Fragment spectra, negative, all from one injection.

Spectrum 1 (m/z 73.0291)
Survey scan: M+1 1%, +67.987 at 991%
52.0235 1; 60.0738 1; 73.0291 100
Composition C3H5O2-; not identified further. May be an in-source fragment. RT 1372 s.

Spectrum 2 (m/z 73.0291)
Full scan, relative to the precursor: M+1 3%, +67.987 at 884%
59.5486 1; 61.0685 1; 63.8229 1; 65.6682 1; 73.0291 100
Composition C3H5O2-; not identified further. May be an in-source fragment. RT 1364 s.

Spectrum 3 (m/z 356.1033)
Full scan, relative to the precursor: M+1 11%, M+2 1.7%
52.9807 2; 59.0133 16 = C2H3O2-; 79.9712 2; 91.0952 2; 92.0320 2; 95.0707 2; 134.0473 100 = C5H4N5-; 144.0001 2; 217.1528 2; 238.7703 3
Tentative composition C13H18N5O5S-. Confidence 0.66. RT 1337 s.
Chance of each structure for C11H15N5O3S [M+CH3COO]-: 5'-methylthioadenosine, CSCC1OC(n2cnc3c(N)ncnc32)C(O)C1O 30%; none of these 70%

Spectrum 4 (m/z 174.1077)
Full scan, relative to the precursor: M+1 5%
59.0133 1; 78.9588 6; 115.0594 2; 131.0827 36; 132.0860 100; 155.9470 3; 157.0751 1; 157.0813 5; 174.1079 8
Composition C6H13N4O2-; not identified further. The selected precursor is its M+1 isotope peak. RT 1347 s.

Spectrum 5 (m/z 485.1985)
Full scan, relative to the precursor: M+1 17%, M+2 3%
59.0133 22 = C2H3O2-; 71.0135 18 = C3H3O2-; 73.0291 5 = C3H5O2-; 83.0136 3; 85.0293 3; 87.0086 2; 89.0243 20 = C3H5O3-; 101.0244 31 = C4H5O3-; 113.0244 11 = C5H5O3-; 119.0350 8 = C4H7O4-; 131.0350 6 = C5H7O4-; 143.0351 3; 143.0827 20 = C6H11N2O2-; 161.0457 4; 161.0932 4; 179.0560 6 = C6H11O6-; 221.0668 100 = C8H13O7-; 305.1352 5 = C12H21N2O7-; 323.1464 6 = C12H23N2O8-; 485.1987 42 = precursor
[M-H]- of C18H34N2O13; a weak lead is Glucosylgalactosyl hydroxylysine, NCC(CCC(N)C(=O)O)OC1OC(CO)C(O)C(O)C1OC1OC(CO)C(O)C(O)C1O or something close to it. Confidence 0.54. RT 1374 s.
Chance of each structure for C18H34N2O13 [M-H]-: Glucosylgalactosyl hydroxylysine, NCC(CCC(N)C(=O)O)OC1OC(CO)C(O)C(O)C1OC1OC(CO)C(O)C(O)C1O 35%; 3''-deamino-3''-hydroxykanamycin X, NC1CC(N)C(OC2OC(CO)C(O)C(O)C2O)C(O)C1OC1OC(CO)C(O)C(O)C1O 7%; none of these 58%

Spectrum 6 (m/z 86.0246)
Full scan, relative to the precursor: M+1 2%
52.9361 3; 57.9929 8 = CNO2-; 63.9747 3; 68.0138 4 = C3H2NO-; 72.8766 3; 86.0246 100 = precursor
C3H4NO2-; most likely C3H5NO2 as [M-H]-. No structure assigned. Confidence 0.89. RT 1389 s.
Chance of each structure for C3H5NO2 [M-H]-: 4,5-dihydro-1,2-oxazol-3-ol, OC1=NOCC1 12%; 2-amino-3-methylideneoxiran-2-ol, C=C1OC1(N)O 3%; none of these 85%

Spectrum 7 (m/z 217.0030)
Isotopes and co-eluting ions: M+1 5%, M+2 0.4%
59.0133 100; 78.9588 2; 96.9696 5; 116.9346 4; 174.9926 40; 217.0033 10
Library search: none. Tentative formulas, best first: C4H11O6P2- (score 0.41, explains 91%). Neutral losses: C2H2O to 174.9926. Small ions: 59.0133 C2H3O2-. RT 1389 s.

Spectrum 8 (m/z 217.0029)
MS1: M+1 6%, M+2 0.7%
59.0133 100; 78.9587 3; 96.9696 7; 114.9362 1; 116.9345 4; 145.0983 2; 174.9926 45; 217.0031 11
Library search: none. Tentative formulas, best first: C4H11O6P2- (score 0.48, explains 82%). Neutral losses: C2H2O to 174.9926. Small ions: 59.0133 C2H3O2-. RT 1359 s.

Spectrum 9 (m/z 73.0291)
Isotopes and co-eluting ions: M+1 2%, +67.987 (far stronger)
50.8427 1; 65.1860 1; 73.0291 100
Composition C3H5O2-; not identified further. May be an in-source fragment. RT 1334 s.

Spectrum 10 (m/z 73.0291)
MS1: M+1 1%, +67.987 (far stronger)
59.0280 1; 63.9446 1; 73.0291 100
Composition C3H5O2-; not identified further. May be an in-source fragment. RT 1341 s.

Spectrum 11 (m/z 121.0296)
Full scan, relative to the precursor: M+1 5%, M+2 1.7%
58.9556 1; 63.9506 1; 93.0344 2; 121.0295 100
C7H5O2-; most likely C7H6O2 as [M-H]-. No structure assigned. RT 1334 s.

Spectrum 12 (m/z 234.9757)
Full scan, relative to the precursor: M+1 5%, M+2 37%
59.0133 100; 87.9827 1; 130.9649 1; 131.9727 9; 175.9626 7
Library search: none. Tentative formulas, best first: C6H4ClN2O6- (score 0.36, explains 100%). Small ions: 59.0133 C2H3O2-. RT 1339 s.

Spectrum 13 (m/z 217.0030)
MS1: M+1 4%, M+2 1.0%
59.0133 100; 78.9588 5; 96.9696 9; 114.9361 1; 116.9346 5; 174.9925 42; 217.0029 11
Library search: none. Tentative formulas, best first: C4H11O6P2- (score 0.54, explains 87%). The first would be C4H12O6P2 as [M-H]-. Assuming C4H11O6P2-: peaks explained: 174.9925 C2H9O5P2-, 78.9588 O3P-, 59.0133 C2H3O2-. Neutral losses: C2H2O to 174.9925. RT 1337 s.

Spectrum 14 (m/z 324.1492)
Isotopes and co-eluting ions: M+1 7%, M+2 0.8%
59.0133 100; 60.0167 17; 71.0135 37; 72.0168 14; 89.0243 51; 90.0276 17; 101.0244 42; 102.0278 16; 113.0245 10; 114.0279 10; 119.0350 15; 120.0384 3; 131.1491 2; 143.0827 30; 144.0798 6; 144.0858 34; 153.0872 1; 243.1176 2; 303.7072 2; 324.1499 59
[M-H]- of C12H24N2O8; a weak lead is 5-(beta-galactosyloxy)-lysine, NCC(CCC(N)C(=O)O)OC1OC(CO)C(O)C(O)C1O or something close to it. The selected precursor is its M+1 isotope peak. Confidence 0.53. RT 1369 s.

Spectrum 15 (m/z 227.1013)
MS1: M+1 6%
59.0132 2; 127.8973 1; 145.0983 100 = C6H13N2O2-
Tentative composition C8H16N2NaO4-. Another ion of the same compound would help confirm this. Confidence 0.86. RT 1344 s.

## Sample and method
Organism or sample type: Mus musculus
MS platform: Thermo Exactive Plus Orbitrap
Preparation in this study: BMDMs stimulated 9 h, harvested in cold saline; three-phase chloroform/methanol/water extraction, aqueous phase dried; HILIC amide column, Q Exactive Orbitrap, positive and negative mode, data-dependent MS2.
Time: 9 h
Treatment: cystine starvation plus LPS
Method: HILIC, negative mode
Genotype: wild type
Material: bone marrow-derived macrophages
Data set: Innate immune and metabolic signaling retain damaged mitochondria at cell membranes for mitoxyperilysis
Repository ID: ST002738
